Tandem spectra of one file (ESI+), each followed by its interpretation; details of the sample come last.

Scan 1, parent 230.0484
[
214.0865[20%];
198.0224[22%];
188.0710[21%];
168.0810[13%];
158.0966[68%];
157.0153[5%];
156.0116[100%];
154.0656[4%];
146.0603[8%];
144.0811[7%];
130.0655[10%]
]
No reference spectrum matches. No formula scored well. Losses from the precursor: CH4O to 198.0224. It comes off at 127 s.

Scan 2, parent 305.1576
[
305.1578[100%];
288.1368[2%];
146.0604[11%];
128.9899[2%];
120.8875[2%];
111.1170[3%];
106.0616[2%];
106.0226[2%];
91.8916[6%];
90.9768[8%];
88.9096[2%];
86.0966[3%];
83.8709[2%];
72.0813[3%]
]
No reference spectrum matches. No formula scored well. By mass alone: 111.1170 C8H15+, 86.0966 C5H12N+, 72.0813 C4H10N+. Possible markers: 86.0966 (leucine or isoleucine immonium). It comes off at 115 s.

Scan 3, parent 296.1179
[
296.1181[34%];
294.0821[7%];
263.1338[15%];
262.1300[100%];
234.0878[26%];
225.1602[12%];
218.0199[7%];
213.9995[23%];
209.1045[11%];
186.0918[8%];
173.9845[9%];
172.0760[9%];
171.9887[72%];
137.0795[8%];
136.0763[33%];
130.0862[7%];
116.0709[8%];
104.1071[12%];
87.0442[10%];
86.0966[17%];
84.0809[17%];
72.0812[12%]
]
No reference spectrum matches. No formula scored well. Losses from the precursor: H2S to 262.1300. By mass alone: 136.0763 C8H10NO+, 130.0862 C6H12NO2+, 116.0709 C5H10NO2+, 104.1071 C5H14NO+, 87.0442 C4H7O2+, 86.0966 C5H12N+, 84.0809 C5H10N+, 72.0812 C4H10N+. Possible markers: 136.0763 (tyrosine immonium), 86.0966 (leucine or isoleucine immonium), 84.0809 (lysine or pipecolate immonium). It comes off at 128 s.

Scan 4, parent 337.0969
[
337.0966[48%] C14H17N4O4S+ (precursor);
320.0895[17%];
319.0861[100%] C14H15N4O3S+ (loss of H2O);
310.1046[4%];
309.1017[26%] C13H17N4O3S+ (loss of CO);
295.0860[16%] C12H15N4O3S+ (loss of C2H2O);
234.1240[6%] C12H16N3O2+;
187.0423[7%] C8H11O3S+;
186.0336[54%] C6H8N3O2S+;
170.0386[6%] C6H8N3OS+;
158.0385[17%] C5H8N3OS+;
157.0306[9%];
156.0770[42%] C6H10N3O2+;
155.0691[10%] C6H9N3O2+•;
144.1022[6%];
140.0168[17%] C6H6NOS+;
138.0666[5%] C6H8N3O+;
128.0821[22%] C5H10N3O+;
127.0743[10%];
112.0507[10%] C4H6N3O+;
111.0429[13%] C4H5N3O+•;
100.0394[13%] C4H6NO2+
]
Likely formula C14H16N4O4S ([M+H]+, ion C14H17N4O4S+). (p = 0.83). It comes off at 139 s.

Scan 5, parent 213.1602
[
213.1600[100%] C11H21N2O2+ (precursor);
196.0763[7%];
184.0761[22%];
176.9390[8%];
171.1495[29%] C9H19N2O+ (loss of C2H2O);
169.0974[6%] C8H13N2O2+ (loss of C3H8);
168.0807[7%];
155.1259[5%];
154.1229[18%] C9H16NO+ (loss of C2H5NO);
154.0864[10%] C8H12NO2+ (loss of C3H9N);
153.0912[7%] C9H13O2+ (loss of C2H8N2);
132.9031[8%];
115.0947[11%];
114.0916[89%] C6H12NO+ (loss of C5H9NO);
112.1122[49%] C7H14N+;
112.0758[6%] C6H10NO+;
108.0870[6%];
100.0757[7%] C5H10NO+;
88.0758[21%] C4H10NO+;
84.9598[8%];
72.0810[13%] C4H10N+;
70.0654[16%] C4H8N+
]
Likely formula C11H20N2O2 ([M+H]+, ion C11H21N2O2+). (p = 0.81). It comes off at 134 s.
Candidates for C11H20N2O2 [M+H]+, with the chance of each: N-[4-[acetyl(prop-2-enyl)amino]butyl]acetamide, C=CCN(CCCCNC(C)=O)C(C)=O 18%; something else 82%

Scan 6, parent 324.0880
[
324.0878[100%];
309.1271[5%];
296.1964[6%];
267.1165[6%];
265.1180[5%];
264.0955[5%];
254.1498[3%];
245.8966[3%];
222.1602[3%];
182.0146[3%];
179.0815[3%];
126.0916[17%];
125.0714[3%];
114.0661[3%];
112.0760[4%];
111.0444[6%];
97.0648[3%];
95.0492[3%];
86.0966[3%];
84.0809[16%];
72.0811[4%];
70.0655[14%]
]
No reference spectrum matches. No formula scored well. By mass alone: 126.0916 C7H12NO+, 125.0714 C6H9N2O+, 114.0661 C4H8N3O+, 112.0760 C6H10NO+, 111.0444 C6H7O2+, 97.0648 C6H9O+, 95.0492 C6H7O+, 86.0966 C5H12N+, 84.0809 C5H10N+, 72.0811 C4H10N+, 70.0655 C4H8N+. Possible markers: 86.0966 (leucine or isoleucine immonium), 84.0809 (lysine or pipecolate immonium), 70.0655 (proline immonium). It comes off at 119 s.

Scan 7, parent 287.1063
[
264.0185[10%];
237.9092[9%];
229.0640[10%] C9H13N2O3S+ (loss of C3H6O);
220.9349[18%];
202.1013[10%];
196.0428[8%] C9H10NO2S+ (loss of C3H9NO2);
182.0272[11%] C8H8NO2S+;
157.0971[29%] C7H13N2O2+;
144.1022[18%] C7H14NO2+;
132.1023[38%] C6H14NO2+;
130.1230[11%] C7H16NO+;
129.1025[100%] C6H13N2O+;
116.0707[22%] C5H10NO2+;
115.0866[14%] C5H11N2O+;
114.0916[16%] C6H12NO+;
91.8909[8%];
90.9767[63%];
86.0965[33%] C5H12N+;
86.0061[10%] C3H4NS+;
84.0807[9%] C5H10N+;
72.0811[42%] C4H10N+;
70.0655[15%] C4H8N+
]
Best ion formula, uncertain: C12H19N2O4S+. (p = 0.54). It comes off at 121 s.

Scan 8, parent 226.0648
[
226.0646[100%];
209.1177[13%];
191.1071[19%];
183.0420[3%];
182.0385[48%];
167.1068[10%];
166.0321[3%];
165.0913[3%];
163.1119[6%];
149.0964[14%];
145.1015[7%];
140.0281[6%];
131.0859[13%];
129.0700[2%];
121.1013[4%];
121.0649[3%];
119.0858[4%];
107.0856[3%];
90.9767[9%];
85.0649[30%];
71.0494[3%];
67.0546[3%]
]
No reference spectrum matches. No formula scored well. By mass alone: 165.0913 C10H13O2+, 149.0964 C10H13O+, 145.1015 C11H13+, 131.0859 C10H11+, 129.0700 C10H9+, 121.1013 C9H13+, 121.0649 C8H9O+, 119.0858 C9H11+, 107.0856 C8H11+, 85.0649 C5H9O+, 71.0494 C4H7O+, 67.0546 C5H7+. It comes off at 141 s.

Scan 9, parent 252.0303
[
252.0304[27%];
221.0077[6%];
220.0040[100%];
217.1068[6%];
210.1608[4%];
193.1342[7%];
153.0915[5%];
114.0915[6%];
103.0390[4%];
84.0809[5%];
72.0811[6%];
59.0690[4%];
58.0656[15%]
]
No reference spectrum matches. No formula scored well. Losses from the precursor: CH4O to 220.0040. By mass alone: 72.0811 C4H10N+, 58.0656 C3H8N+. It comes off at 127 s.

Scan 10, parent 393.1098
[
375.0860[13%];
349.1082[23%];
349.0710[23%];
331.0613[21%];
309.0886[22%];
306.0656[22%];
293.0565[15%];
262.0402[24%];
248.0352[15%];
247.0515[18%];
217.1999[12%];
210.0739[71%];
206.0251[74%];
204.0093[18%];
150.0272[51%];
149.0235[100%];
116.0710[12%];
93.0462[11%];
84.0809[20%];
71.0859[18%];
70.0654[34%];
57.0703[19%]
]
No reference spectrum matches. No formula scored well. Losses from the precursor: C6H10O4 to 247.0515. By mass alone: 116.0710 C5H10NO2+, 84.0809 C5H10N+, 71.0859 C5H11+, 70.0654 C4H8N+, 57.0703 C4H9+. Possible markers: 84.0809 (lysine or pipecolate immonium), 70.0654 (proline immonium). It comes off at 127 s.

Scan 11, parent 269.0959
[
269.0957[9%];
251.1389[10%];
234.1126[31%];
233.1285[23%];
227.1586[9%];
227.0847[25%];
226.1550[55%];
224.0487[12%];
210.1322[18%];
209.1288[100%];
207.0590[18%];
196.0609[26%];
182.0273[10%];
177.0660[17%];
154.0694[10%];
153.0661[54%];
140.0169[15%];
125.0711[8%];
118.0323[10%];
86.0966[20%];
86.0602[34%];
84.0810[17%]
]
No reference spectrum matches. No formula scored well. Losses from the precursor: C2H2O to 227.0847. By mass alone: 153.0661 C7H9N2O2+, 125.0711 C6H9N2O+, 86.0966 C5H12N+, 86.0602 C4H8NO+, 84.0810 C5H10N+. Possible markers: 86.0966 (leucine or isoleucine immonium), 84.0810 (lysine or pipecolate immonium). It comes off at 133 s.

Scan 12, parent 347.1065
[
347.1072[17%] C17H19N2O4S+ (precursor);
305.0960[6%] C15H17N2O3S+ (loss of C2H2O);
304.1468[7%];
302.1046[20%];
301.1008[100%] C16H17N2O2S+ (loss of CH2O2);
283.0907[12%] C16H15N2OS+ (loss of CH2O2 + H2O);
269.0922[5%] C15H13N2O3+ (loss of C2H6OS);
259.0901[60%] C14H15N2OS+ (loss of C3H4O3);
211.0344[10%];
187.1445[10%];
184.0432[7%] C8H10NO2S+;
182.0276[7%] C8H8NO2S+;
140.0167[21%] C6H6NOS+;
136.0761[5%] C8H10NO+;
120.0812[5%] C8H10N+;
119.0731[11%] C8H9N+•;
109.0525[16%] C6H7NO+•;
108.0444[6%] C6H6NO+;
86.0965[12%] C5H12N+;
85.0285[6%] C4H5O2+;
84.0809[10%] C5H10N+;
70.0654[7%] C4H8N+
]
Likely formula C17H18N2O4S ([M+H]+, ion C17H19N2O4S+). Likely class: Carboxylic acids and derivatives. (p = 0.89). It comes off at 148 s.

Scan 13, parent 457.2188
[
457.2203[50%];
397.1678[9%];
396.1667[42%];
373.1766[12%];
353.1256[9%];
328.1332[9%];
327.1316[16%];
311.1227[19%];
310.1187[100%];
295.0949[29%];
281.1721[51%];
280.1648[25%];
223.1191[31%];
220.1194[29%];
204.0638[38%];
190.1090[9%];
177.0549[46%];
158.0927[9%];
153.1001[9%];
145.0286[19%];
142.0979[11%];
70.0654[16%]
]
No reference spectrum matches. No formula scored well. By mass alone: 158.0927 C6H12N3O2+, 142.0979 C6H12N3O+, 70.0654 C4H8N+. Possible markers: 70.0654 (proline immonium). It comes off at 119 s.

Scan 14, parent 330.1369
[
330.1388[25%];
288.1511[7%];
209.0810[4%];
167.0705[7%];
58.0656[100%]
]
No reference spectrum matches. Formula candidates: C15H24NO5S+ (score 0.41, explains 68%). By mass alone: 167.0705 C9H11O3+, 58.0656 C3H8N+. It comes off at 132 s.

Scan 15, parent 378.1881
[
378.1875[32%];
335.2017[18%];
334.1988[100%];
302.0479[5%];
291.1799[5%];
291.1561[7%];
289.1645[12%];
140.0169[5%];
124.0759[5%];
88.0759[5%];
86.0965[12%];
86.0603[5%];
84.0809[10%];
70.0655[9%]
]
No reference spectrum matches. No formula scored well. Losses from the precursor: CO2 to 334.1988. By mass alone: 86.0965 C5H12N+, 84.0809 C5H10N+, 70.0655 C4H8N+. It comes off at 134 s.

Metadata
Organism: Homo sapiens
MS platform: Q Exactive
Preparation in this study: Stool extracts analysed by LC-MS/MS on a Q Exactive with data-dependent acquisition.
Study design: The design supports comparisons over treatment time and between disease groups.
Clinical group: Crohn's disease
Time: week 2
Material: feces
Data set: Untargeted Metabolomics Samples UCSD
Repository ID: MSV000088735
